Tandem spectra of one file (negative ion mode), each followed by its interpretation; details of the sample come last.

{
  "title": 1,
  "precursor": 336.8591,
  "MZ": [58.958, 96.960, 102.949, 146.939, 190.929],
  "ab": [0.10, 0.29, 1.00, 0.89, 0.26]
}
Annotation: Reads as inorganic or metal-containing ion.

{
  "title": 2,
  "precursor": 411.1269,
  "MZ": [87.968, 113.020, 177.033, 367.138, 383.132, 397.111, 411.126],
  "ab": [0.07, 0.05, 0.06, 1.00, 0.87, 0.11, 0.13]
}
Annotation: Mass differences fit CO to 383.132. Formula candidates: C12H28O13P- (score 0.51, explains 84%). If C12H28O13P-: peaks explained: 397.111 C11H26O13P-, 383.132 C11H28O12P-, 367.138 C11H28O11P-, 177.033 C6H10O4P-. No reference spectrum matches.

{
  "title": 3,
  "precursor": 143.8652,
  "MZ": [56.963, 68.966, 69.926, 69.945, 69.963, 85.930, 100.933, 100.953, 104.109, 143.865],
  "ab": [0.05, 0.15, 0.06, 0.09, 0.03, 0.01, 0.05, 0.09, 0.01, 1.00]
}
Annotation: Reads as inorganic or metal-containing ion.

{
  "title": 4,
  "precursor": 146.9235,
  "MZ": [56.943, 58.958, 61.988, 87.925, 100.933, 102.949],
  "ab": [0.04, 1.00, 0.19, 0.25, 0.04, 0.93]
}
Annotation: Reads as inorganic or metal-containing ion.

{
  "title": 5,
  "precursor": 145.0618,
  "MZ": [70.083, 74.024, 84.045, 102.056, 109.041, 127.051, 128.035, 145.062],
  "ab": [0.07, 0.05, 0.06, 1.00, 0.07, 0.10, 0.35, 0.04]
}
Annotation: Mass differences fit NH3 to 128.035, H2O to 127.051, HNCO to 102.056. Fragments: 128.035 C5H6NO3-, 127.051 C5H7N2O2-, 109.041 C5H5N2O-, 102.056 C4H8NO2-, 84.045 C4H6NO-, 74.024 C2H4NO2-. [M-H]- of C5H10N2O3, probably Glutamine, NC(=O)CCC(N)C(=O)O. Likely class: Carboxylic acids and derivatives.
Possible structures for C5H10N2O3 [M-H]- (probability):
  Glutamine, NC(=O)CCC(N)C(=O)O (0.82)
  other (0.18)

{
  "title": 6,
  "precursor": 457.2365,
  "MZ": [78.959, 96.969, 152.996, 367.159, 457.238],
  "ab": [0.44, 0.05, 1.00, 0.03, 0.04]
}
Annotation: Peaks explained: 152.996 C3H6O5P-, 96.969 H2O4P-, 78.959 O3P-. A weak lead: LPA 20:4, C23H39O7P, [M-H]-.

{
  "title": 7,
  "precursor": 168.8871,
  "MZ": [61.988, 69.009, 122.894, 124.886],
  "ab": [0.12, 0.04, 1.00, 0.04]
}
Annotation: Reads as inorganic or metal-containing ion.

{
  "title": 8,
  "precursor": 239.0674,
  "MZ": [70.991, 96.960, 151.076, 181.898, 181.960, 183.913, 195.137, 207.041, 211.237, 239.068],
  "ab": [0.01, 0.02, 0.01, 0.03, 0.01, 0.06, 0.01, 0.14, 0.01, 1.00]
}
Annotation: Mass differences fit CH4O to 207.041. Fragments: 207.041 C9H7N2O4-, 151.076 C9H11O2-. Ion formula probably C10H11N2O5-.
Possible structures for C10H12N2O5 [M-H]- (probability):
  Dinoseb, CCC(C)c1cc([N+](=O)[O-])cc([N+](=O)[O-])c1O (0.17)
  Dinoterb, CC(C)(C)c1cc([N+](=O)[O-])cc([N+](=O)[O-])c1O (0.08)
  COC(=O)Cc1cc(CC(=O)OC)[nH]c(=O)n1 (0.06)
  COC(=O)Nc1cccc(NC(=O)OC)c1O (0.05)
  other (0.64)

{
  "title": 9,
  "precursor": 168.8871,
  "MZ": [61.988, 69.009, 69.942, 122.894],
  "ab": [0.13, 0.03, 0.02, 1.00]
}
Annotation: Reads as inorganic or metal-containing ion.

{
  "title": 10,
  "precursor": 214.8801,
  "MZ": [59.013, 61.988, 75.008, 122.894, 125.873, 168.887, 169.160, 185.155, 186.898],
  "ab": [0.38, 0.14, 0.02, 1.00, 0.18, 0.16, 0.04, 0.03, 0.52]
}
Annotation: Reads as inorganic or metal-containing ion.

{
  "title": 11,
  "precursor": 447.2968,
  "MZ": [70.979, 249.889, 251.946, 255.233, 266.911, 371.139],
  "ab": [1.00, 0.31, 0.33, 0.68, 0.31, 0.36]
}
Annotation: Ion formula probably C23H43O8-.

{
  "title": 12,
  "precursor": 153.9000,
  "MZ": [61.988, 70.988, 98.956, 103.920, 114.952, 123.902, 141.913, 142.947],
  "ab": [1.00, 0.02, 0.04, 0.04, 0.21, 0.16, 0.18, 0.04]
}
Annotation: Reads as inorganic or metal-containing ion.

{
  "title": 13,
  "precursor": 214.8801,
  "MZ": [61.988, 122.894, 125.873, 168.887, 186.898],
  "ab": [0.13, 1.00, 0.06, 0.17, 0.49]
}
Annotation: Reads as inorganic or metal-containing ion.

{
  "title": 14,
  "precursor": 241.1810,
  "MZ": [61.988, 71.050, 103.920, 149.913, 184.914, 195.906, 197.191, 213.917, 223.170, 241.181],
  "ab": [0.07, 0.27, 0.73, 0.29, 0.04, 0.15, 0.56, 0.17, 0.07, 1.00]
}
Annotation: Mass differences fit CO2 to 197.191. Fragments: 223.170 C14H23O2-, 197.191 C13H25O-, 71.050 C4H7O-. The ion is C14H25O3-.

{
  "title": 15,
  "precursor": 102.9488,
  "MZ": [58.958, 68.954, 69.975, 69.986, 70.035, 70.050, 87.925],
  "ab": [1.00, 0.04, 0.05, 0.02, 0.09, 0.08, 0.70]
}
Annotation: Reads as inorganic or metal-containing ion.

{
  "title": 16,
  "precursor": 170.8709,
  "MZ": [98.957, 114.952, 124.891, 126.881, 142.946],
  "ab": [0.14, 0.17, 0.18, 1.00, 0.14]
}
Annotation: Reads as inorganic or metal-containing ion.

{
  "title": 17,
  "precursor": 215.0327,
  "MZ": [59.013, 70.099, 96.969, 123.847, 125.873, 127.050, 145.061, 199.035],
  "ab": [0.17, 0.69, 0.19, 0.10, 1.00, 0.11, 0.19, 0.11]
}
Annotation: Assigned ions: 96.969 H2O4P-, 59.013 C2H3O2-. Likely formula C5H13O7P ([M-H]-, ion C5H12O7P-). Much of the strong signal is not assigned to this ion.

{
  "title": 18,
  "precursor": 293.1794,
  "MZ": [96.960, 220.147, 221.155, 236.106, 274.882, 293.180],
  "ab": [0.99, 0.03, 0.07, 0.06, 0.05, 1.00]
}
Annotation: Peaks explained: 221.155 C14H21O2-, 96.960 HO4S-. Tentatively Myristyl sulfate, CCCCCCCCCCCCCCOS(=O)(=O)O or a related isomer (C14H30O4S, [M-H]-). Likely class: Organic sulfuric acids and derivatives.
Possible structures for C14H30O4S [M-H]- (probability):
  Myristyl sulfate, CCCCCCCCCCCCCCOS(=O)(=O)O (0.50)
  sodium-tetradecyl-sulfate, CCCCC(CC)CCC(CC(C)C)OS(=O)(=O)O (0.11)
  other (0.39)

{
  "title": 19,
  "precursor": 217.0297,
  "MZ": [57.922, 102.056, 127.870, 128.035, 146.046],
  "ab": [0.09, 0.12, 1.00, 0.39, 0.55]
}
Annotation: Formula: undetermined. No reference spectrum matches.

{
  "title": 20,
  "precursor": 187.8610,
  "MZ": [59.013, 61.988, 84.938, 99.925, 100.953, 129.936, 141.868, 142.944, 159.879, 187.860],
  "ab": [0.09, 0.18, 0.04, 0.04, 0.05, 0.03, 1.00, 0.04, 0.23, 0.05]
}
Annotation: Reads as inorganic or metal-containing ion.

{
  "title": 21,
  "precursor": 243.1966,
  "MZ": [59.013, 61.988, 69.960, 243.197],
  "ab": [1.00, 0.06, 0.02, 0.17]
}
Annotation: Tentatively hydroxytetradecanoate, CCCCCCCCCCCC(O)CC(=O)O or a related isomer (C14H28O3, [M-H]-).
Possible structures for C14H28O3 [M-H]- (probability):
  hydroxytetradecanoate, CCCCCCCCCCCC(O)CC(=O)O (0.64)
  other (0.36)

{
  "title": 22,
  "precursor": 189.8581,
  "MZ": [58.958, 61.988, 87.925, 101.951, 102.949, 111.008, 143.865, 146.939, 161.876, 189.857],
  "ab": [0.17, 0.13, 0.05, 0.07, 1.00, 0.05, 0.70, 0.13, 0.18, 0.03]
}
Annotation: Reads as inorganic or metal-containing ion.

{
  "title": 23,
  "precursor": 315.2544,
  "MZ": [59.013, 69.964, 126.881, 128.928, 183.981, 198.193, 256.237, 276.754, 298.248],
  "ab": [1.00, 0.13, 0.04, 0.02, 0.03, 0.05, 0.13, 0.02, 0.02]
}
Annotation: Likely formula C18H36O4 ([M-H]-, ion C18H35O4-).

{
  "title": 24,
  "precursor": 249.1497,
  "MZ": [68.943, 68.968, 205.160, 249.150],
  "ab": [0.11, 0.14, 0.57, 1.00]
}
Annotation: Mass differences fit CO2 to 205.160. Likely formula C15H22O3 ([M-H]-, ion C15H21O3-).

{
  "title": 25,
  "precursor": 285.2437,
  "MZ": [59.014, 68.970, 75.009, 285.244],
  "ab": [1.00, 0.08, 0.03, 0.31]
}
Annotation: Likely formula C17H34O3 ([M-H]-, ion C17H33O3-).

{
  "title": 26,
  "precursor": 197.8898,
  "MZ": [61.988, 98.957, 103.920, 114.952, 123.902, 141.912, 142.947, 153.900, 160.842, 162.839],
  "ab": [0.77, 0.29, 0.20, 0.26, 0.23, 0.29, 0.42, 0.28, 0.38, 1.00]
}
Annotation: Reads as inorganic or metal-containing ion.

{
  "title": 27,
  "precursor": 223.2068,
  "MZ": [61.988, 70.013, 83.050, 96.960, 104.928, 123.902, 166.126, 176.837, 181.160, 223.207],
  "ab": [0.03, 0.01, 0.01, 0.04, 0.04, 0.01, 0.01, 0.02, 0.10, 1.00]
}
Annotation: Mass differences fit C3H6 to 181.160. Fragments: 181.160 C12H21O-, 83.050 C5H7O-. Ion formula probably C15H27O-.

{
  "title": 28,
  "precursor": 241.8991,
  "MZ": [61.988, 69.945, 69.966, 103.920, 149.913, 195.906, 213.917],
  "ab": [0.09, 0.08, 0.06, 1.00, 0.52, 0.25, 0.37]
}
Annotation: Reads as inorganic or metal-containing ion.

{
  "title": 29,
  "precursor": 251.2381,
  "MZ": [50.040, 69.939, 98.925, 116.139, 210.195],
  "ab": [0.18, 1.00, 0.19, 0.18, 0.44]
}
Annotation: Ion formula probably C17H31O-. Much of the strong signal is not assigned to this ion.

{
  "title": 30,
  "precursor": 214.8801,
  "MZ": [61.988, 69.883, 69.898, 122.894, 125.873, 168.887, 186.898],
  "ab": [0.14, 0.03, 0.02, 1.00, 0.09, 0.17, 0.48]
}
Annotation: Reads as inorganic or metal-containing ion.

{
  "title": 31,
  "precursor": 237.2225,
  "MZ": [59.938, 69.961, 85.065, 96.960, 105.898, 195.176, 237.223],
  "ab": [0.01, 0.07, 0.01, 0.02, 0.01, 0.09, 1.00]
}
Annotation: Mass differences fit C3H6 to 195.176. Peaks explained: 195.176 C13H23O-, 85.065 C5H9O-. Ion formula probably C16H29O-.

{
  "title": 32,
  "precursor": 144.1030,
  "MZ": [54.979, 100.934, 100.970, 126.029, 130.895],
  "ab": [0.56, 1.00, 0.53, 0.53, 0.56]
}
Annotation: The ion is C7H14NO2-.

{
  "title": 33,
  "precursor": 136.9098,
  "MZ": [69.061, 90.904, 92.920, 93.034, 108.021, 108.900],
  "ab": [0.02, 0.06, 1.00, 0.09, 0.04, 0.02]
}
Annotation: Mass differences fit CO2 to 92.920. Formula: undetermined. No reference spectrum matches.

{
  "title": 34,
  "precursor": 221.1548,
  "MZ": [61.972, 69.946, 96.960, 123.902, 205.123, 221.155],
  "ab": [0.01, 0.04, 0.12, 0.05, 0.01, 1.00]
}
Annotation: Ion formula probably C14H21O2-.
